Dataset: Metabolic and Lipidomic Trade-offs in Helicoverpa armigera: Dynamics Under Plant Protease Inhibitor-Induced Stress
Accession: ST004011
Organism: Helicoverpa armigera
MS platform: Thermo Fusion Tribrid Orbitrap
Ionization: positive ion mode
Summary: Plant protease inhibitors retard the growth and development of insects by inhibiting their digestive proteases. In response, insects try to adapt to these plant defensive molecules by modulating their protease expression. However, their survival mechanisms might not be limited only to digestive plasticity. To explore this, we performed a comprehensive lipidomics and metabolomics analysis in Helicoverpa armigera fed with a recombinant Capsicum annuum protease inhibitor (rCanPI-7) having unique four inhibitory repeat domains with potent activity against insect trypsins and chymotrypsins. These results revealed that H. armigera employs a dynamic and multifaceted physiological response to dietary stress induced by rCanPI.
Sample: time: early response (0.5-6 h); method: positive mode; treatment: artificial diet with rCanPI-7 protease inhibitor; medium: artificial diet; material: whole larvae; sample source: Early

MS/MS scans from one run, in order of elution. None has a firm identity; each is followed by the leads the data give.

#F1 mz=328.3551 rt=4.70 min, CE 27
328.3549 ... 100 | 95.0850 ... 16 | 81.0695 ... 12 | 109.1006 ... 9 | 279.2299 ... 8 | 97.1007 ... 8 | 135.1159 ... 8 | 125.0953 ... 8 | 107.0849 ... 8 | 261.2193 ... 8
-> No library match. Candidate ion formulas, none certain: C21H46NO+ (81% of fragment height). The first would be C21H45NO as [M+H]+. If C21H46NO+: assigned ions: 109.1006 C8H13+, 97.1007 C7H13+, 95.0850 C7H11+, 81.0695 C6H9+. The spectrum may be mixed.

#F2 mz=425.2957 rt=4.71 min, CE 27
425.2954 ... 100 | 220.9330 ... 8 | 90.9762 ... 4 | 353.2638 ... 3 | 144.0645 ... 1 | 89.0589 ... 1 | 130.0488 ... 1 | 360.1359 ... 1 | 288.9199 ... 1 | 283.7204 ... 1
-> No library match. Formula: undetermined. By mass alone: 144.0645 C6H10NO3+, 89.0589 C4H9O2+.

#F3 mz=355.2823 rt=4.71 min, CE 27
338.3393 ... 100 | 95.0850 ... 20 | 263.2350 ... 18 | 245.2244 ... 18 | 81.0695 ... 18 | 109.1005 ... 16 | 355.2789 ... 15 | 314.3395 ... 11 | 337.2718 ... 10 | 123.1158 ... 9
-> Ion formula C21H39O4+; adduct and structure open.

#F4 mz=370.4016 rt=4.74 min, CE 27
370.4017 ... 100 C24H52NO+ precursor | 325.3276 ... 1 | 202.2154 ... 1 C12H28NO+ | 230.2459 ... 1 C14H32NO+
-> Best ion formula, uncertain: C24H52NO+.

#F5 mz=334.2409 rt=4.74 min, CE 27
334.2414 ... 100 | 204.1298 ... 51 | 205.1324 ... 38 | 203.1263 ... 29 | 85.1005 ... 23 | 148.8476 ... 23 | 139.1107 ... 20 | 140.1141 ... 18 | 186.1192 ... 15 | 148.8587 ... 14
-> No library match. Formula: undetermined. By mass alone: 85.1005 C6H13+.

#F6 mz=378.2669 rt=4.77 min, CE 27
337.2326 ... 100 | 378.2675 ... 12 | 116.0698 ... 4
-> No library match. Candidate ion formulas, none certain: C22H36NO4+ (86% of fragment height).

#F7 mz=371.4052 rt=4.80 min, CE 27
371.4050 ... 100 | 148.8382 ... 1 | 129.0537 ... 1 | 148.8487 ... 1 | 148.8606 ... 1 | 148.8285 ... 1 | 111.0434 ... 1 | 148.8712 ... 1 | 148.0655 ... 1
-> Best ion formula, uncertain: C24H52NO+. What was isolated is the M+1 isotope of that ion.

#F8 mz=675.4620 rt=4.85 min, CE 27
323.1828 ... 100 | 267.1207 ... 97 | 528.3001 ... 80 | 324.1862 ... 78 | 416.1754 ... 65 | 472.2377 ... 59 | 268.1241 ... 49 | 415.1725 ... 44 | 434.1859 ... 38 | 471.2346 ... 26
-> Best ion formula, uncertain: C39H64NO8+. What was isolated is the M+1 isotope of that ion.

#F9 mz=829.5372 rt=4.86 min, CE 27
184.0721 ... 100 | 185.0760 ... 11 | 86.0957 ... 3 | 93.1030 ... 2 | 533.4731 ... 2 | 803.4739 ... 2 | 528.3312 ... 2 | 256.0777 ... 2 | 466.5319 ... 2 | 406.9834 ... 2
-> Best ion formula, uncertain: C44H79NO11P+. What was isolated is the M+1 isotope of that ion.

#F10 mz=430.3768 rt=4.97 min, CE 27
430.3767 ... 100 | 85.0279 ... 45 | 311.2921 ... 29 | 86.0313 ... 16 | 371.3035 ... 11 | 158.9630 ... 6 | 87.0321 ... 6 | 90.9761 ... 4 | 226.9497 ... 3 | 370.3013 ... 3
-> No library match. Formula: undetermined. Neutral losses: C3H9N to 371.3035. By mass alone: 85.0279 C4H5O2+.

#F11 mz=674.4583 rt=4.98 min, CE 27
323.1829 ... 100 C18H27O5+ | 267.1207 ... 89 C14H19O5+ | 415.1721 ... 65 | 527.2968 ... 56 | 471.2345 ... 51 | 433.1826 ... 35 C23H29O8+ | 489.2449 ... 13 C27H37O8+ | 379.2452 ... 7 C22H35O5+ | 583.3585 ... 6 | 545.3074 ... 3
-> Likely CC(C)(C)c1cc(CCC(=O)OCC(CO)(CO)COC(=O)CCc2cc(C(C)(C)C)c(O)c(C(C)(C)C)c2)cc(C(C)(C)C)c1O (C39H60O8, [M+NH4]+). Class: Benzene and substituted derivatives.
Structure candidates for C39H60O8 [M+NH4]+, most likely first: CC(C)(C)c1cc(CCC(=O)OCC(CO)(CO)COC(=O)CCc2cc(C(C)(C)C)c(O)c(C(C)(C)C)c2)cc(C(C)(C)C)c1O, p=0.76 | not listed, p=0.24

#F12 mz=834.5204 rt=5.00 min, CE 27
651.4548 ... 100 | 775.4463 ... 22 C41H69NaO10P+ | 184.0719 ... 9 | 86.0960 ... 6 C5H12N+ | 133.0850 ... 4 | 834.5213 ... 4 C44H78NNaO10P+ precursor | 89.0590 ... 2
-> Best ion formula, uncertain: C44H78NNaO10P+. Class: Glycerophospholipids. This ion alone may not settle the call.

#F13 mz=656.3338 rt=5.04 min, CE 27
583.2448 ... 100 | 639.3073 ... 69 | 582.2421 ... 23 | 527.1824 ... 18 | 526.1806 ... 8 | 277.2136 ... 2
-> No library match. Candidate ion formulas, none certain: C38H46N3O7+ (97% of fragment height). Neutral losses: NH3 to 639.3073.

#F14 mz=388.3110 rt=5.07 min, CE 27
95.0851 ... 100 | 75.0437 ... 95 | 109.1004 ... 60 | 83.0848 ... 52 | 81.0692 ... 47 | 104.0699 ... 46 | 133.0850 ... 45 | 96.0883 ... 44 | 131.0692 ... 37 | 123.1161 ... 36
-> Best ion formula, uncertain: C22H43O5+. What was isolated is the M+1 isotope of that ion.

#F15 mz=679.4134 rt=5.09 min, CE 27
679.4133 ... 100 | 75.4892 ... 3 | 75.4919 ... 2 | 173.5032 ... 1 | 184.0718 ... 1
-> Best ion formula, uncertain: C39H60NaO8+. This ion alone may not settle the call.

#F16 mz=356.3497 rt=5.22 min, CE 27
338.3391 ... 100 C22H44NO+ | 356.3495 ... 27 C22H46NO2+ precursor | 100.0750 ... 3
-> Best ion formula, uncertain: C22H46NO2+.

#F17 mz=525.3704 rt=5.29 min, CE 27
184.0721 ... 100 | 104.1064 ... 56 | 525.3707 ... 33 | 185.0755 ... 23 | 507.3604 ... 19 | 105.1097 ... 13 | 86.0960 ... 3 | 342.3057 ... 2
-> Ion formula C26H55NO7P+; adduct and structure open. Class: Glycerophospholipids. What was isolated is the M+1 isotope of that ion.

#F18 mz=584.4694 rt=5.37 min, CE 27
133.0850 ... 100 C6H13O3+ | 89.0592 ... 79 C4H9O2+ | 371.2250 ... 33 C16H35O9+ | 177.1110 ... 25 C8H17O4+ | 526.2839 ... 18 | 465.2328 ... 13 | 327.1995 ... 6 C14H31O8+ | 221.1363 ... 4 C10H21O5+ | 87.0434 ... 4 C4H7O2+ | 504.2908 ... 4
-> [M+NH4]+ of C30H62O9; a weak lead is CCCCCCCCCCCCCCOCCOCCOCCOCCOCCOCCOCCOCCO or something close to it. Class: Organooxygen compounds.
Structure candidates for C30H62O9 [M+NH4]+, most likely first: CCCCCCCCCCCCCCOCCOCCOCCOCCOCCOCCOCCOCCO, p=0.58 | not listed, p=0.42

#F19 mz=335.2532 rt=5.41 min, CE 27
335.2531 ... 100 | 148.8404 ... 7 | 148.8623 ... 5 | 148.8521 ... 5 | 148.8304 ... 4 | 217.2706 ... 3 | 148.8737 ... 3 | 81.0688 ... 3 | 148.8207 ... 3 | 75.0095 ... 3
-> Best ion formula, uncertain: C19H36NaO3+. This ion alone may not settle the call.

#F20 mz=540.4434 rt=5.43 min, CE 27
133.0850 ... 100 | 89.0592 ... 89 | 327.1991 ... 39 C14H31O8+ | 177.1108 ... 31 | 283.1722 ... 7 C12H27O7+ | 523.4163 ... 7 C28H59O8+ | 103.0382 ... 6 C4H7O3+ | 85.1006 ... 6 C6H13+ | 221.1371 ... 4 | 131.0692 ... 4
-> [M+NH4]+ of C28H58O8; a weak lead is CCCCCCCCCCCCCCOCCOCCOCCOCCOCCOCCOCCO or something close to it. Class: Organooxygen compounds.
Structure candidates for C28H58O8 [M+NH4]+, most likely first: CCCCCCCCCCCCCCOCCOCCOCCOCCOCCOCCOCCO, p=0.59 | not listed, p=0.41

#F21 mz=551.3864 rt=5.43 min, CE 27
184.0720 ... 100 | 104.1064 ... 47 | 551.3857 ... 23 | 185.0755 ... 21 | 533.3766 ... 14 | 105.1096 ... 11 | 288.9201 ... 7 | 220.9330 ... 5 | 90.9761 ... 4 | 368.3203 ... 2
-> A weak lead: LPC 20:1, C28H56NO7P, [M+H]+. What was isolated is the M+1 isotope of that ion.

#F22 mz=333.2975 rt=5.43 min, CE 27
85.1007 ... 100 C6H13+ | 203.1269 ... 21 | 117.0901 ... 20 C6H13O2+ | 204.1299 ... 14 | 324.8321 ... 11 | 139.1108 ... 10 C9H15O+ | 186.1187 ... 10 | 135.0014 ... 9
-> Best ion formula, uncertain: C19H41O4+. A better scan would help confirm this.
Structure candidates for C19H40O4 [M+H]+, most likely first: 2-[2-[2-(2-propylheptoxy)propoxy]propoxy]propan-1-ol, CCCCCC(CCC)COC(C)COC(C)COC(C)CO, p=0.05 | 2-[2-(2-tridecoxyethoxy)ethoxy]ethanol, CCCCCCCCCCCCCOCCOCCOCCO, p=0.04 | 2-[2-(2-decoxypropoxy)propoxy]propan-1-ol, CCCCCCCCCCOC(C)COC(C)COC(C)CO, p=0.03 | not listed, p=0.88

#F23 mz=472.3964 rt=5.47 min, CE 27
472.3966 ... 100 C27H54NO5+ precursor | 85.0280 ... 28 C4H5O2+ | 145.0485 ... 7 C6H9O4+ | 244.2251 ... 7 C14H30NO2+ | 200.1995 ... 5 C12H26NO+ | 255.2299 ... 4 C16H31O2+ | 148.8392 ... 4 | 148.8505 ... 2 | 144.1005 ... 2 C7H14NO2+ | 148.8596 ... 2
-> A weak lead: CAR 20:0;O, C27H53NO5, [M+H]+.

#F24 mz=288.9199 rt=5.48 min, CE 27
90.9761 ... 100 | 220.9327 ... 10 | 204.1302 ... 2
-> Reads as inorganic or metal-containing ion.

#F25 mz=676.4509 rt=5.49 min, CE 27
184.0720 ... 100 C5H15NO4P+ | 641.4017 ... 3 | 676.4503 ... 2 C35H67NO9P+ precursor | 320.1223 ... 2
-> Ion formula C35H67NO9P+; adduct and structure open. Class: Glycerophospholipids. A better scan would help confirm this.

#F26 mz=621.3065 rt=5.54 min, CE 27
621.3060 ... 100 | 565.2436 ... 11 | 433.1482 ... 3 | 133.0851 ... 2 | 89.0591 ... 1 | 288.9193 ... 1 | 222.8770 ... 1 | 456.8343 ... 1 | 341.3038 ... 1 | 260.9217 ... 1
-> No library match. Formula: undetermined. Neutral losses: C4H8 to 565.2436. By mass alone: 89.0591 C4H9O2+.

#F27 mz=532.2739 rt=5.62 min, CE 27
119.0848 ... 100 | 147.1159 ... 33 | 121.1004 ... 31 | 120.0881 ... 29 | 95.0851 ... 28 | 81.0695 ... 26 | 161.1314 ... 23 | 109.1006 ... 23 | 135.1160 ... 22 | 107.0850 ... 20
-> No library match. Candidate ion formulas, none certain: C25H42NO11+ (90% of fragment height). By mass alone: 161.1314 C12H17+, 147.1159 C11H15+, 135.1160 C10H15+, 121.1004 C9H13+, 119.0848 C9H11+, 109.1006 C8H13+, 107.0850 C8H11+, 95.0851 C7H11+, 81.0695 C6H9+.

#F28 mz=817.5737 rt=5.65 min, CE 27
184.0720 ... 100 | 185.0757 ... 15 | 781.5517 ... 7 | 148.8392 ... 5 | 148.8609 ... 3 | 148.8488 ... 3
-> A weak lead: PC 36:3;O2, C44H82NO10P, [M+H]+. What was isolated is the M+1 isotope of that ion.

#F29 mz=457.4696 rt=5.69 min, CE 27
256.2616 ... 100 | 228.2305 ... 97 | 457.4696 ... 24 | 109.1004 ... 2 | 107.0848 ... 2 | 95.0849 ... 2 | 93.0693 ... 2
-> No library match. Candidate ion formulas, none certain: C28H61N2O2+ (92% of fragment height).

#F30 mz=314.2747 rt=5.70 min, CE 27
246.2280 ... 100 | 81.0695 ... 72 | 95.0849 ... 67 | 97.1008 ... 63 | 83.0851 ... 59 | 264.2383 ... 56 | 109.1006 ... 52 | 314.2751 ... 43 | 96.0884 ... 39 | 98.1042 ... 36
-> Ion formula C19H37O3+; adduct and structure open. Class: Fatty Acyls. What was isolated is the M+1 isotope of that ion.

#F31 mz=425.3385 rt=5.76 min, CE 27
425.3379 ... 100 C29H45O2+ precursor | 220.9332 ... 79 | 95.0850 ... 73 C7H11+ | 90.9761 ... 60 | 149.1313 ... 58 C11H17+ | 135.1159 ... 55 C10H15+ | 107.0848 ... 53 C8H11+ | 121.1004 ... 52 C9H13+ | 203.1784 ... 48 C15H23+ | 161.0283 ... 46
-> Best ion formula, uncertain: C29H45O2+.

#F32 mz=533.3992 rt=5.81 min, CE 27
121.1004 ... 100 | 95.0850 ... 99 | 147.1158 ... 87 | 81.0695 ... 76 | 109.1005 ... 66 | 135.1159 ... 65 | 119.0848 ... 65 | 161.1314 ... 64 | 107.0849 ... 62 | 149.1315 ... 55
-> Ion C32H54NO5+, likely [M+NH4]+ of C32H50O5; structure open. What was isolated is the M+1 isotope of that ion.

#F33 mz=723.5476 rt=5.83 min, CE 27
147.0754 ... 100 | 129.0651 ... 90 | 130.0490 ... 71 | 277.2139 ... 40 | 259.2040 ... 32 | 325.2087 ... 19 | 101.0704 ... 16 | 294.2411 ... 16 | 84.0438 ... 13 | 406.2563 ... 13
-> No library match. Formula: undetermined. By mass alone: 130.0490 C5H8NO3+, 101.0704 C4H9N2O+, 84.0438 C4H6NO+.

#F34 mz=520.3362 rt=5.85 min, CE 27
184.0720 ... 100 C5H15NO4P+ | 104.1064 ... 6 C5H14NO+ | 95.0851 ... 6 C7H11+ | 107.0849 ... 5 C8H11+ | 81.0695 ... 4 C6H9+ | 109.1007 ... 4 C8H13+ | 121.1005 ... 4 | 135.1159 ... 4 | 520.3336 ... 4 C26H51NO7P+ precursor | 123.1161 ... 4
-> Ion C26H51NO7P+, likely [M+H]+ of C26H50NO7P; structure open. Class: Glycerophospholipids. A better scan would help confirm this.
